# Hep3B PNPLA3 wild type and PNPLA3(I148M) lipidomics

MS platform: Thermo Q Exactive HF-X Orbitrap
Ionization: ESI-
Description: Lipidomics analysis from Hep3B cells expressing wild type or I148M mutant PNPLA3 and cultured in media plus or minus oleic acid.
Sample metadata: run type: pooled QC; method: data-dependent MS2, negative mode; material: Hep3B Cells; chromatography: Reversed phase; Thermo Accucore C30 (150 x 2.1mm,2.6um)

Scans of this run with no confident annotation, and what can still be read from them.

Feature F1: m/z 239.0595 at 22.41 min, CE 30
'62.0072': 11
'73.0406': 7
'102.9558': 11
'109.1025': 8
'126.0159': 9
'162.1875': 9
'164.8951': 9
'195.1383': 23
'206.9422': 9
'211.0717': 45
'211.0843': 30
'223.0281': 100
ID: No confident match or formula.

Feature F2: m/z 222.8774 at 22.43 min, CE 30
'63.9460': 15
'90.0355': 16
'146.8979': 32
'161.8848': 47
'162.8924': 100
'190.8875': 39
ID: Likely inorganic or metal-containing ion.

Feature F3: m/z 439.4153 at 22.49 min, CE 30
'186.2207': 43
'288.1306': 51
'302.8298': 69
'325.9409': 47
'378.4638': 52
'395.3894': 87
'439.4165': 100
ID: Ion formula probably C28H55O3-. Much of the strong signal is not assigned to this ion.

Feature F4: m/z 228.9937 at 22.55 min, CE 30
'63.0287': 5
'68.9947': 12 [CF3-]
'70.9043': 5
'84.9895': 6
'112.9845': 100 [C2F3O2-]
'134.9618': 7
'182.9878': 31 [C3HF6O2- loss of CH2O2]
'196.9151': 31
'209.2192': 6
ID: Ion formula probably C4H3F6O4-. This scan alone may not settle the call. The spectrum may be mixed.

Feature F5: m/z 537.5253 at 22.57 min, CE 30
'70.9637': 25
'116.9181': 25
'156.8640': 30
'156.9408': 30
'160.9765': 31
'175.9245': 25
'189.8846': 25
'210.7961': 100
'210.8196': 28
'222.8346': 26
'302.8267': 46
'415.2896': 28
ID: Likely inorganic or metal-containing ion.

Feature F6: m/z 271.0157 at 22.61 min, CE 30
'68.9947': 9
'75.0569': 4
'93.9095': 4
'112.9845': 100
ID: Likely inorganic or metal-containing ion.

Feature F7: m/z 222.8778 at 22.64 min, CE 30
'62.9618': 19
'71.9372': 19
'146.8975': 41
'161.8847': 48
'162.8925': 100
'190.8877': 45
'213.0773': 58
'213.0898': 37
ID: Likely inorganic or metal-containing ion.

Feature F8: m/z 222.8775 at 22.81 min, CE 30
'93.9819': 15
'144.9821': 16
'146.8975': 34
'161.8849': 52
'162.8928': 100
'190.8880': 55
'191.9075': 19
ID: Likely inorganic or metal-containing ion.

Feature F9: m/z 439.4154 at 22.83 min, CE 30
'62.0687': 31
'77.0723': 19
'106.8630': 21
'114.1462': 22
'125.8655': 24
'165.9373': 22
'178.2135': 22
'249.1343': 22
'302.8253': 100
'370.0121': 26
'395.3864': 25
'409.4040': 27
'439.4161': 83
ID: Precursor loses CH2O to 409.4040.

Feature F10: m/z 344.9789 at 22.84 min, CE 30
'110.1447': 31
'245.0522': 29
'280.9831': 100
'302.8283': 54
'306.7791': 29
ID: Likely inorganic or metal-containing ion.

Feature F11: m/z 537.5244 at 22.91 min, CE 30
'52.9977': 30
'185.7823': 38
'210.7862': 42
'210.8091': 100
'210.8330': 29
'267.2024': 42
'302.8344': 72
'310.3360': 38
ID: Likely inorganic or metal-containing ion.

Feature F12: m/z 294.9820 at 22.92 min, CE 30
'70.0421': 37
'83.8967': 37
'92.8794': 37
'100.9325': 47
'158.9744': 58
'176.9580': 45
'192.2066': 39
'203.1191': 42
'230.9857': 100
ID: Likely inorganic or metal-containing ion.

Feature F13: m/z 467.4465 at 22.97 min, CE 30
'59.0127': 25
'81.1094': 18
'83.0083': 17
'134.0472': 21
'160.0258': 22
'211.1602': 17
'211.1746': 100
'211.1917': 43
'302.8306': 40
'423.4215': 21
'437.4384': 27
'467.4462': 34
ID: Ion formula probably C30H59O3-. Much of the strong signal is not assigned to this ion.

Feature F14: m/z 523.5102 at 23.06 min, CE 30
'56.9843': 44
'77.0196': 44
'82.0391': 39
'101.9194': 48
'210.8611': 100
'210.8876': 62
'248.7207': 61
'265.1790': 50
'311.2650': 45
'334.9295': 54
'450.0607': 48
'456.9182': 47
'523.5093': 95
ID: Likely inorganic or metal-containing ion.

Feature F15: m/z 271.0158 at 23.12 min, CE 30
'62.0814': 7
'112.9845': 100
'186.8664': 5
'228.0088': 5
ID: Likely inorganic or metal-containing ion.

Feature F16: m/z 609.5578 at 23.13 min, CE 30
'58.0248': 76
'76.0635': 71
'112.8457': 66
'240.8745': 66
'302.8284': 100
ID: Likely inorganic or metal-containing ion.

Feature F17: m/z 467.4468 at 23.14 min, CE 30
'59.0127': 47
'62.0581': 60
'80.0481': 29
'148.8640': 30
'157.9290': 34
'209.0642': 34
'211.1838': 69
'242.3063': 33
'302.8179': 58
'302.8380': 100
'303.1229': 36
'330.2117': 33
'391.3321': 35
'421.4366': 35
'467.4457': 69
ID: Ion formula probably C30H59O3-. This scan alone may not settle the call. Much of the strong signal is not assigned to this ion.

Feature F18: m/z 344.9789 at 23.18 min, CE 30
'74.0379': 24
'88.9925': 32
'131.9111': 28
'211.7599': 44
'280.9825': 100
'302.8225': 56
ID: Likely inorganic or metal-containing ion.

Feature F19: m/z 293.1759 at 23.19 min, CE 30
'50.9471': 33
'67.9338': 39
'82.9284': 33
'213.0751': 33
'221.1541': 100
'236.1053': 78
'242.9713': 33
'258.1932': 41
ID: Ion formula probably C17H25O4-. Much of the strong signal is not assigned to this ion.

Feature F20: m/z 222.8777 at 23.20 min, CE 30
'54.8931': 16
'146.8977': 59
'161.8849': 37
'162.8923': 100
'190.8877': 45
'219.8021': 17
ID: Likely inorganic or metal-containing ion.

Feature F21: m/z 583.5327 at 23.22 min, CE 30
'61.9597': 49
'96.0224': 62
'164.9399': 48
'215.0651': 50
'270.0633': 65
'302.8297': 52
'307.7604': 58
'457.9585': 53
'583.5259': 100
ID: Likely inorganic or metal-containing ion.

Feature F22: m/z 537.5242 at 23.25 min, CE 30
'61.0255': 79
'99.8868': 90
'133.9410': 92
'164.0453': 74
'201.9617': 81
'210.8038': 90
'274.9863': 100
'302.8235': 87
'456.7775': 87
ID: Likely inorganic or metal-containing ion.

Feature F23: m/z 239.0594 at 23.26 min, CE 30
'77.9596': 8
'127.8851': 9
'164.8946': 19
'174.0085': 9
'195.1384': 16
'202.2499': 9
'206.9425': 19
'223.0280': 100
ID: Tentative formulas, best first: C8H15O6S- 0.13. The spectrum may be mixed.

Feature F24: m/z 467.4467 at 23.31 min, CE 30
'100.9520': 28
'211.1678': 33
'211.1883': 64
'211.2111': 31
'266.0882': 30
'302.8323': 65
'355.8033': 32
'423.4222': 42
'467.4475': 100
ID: Ion formula probably C30H59O3-. Much of the strong signal is not assigned to this ion.

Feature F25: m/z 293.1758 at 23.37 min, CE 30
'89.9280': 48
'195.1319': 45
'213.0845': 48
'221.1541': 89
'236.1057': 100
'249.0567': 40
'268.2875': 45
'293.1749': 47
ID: Ion formula probably C17H25O4-.
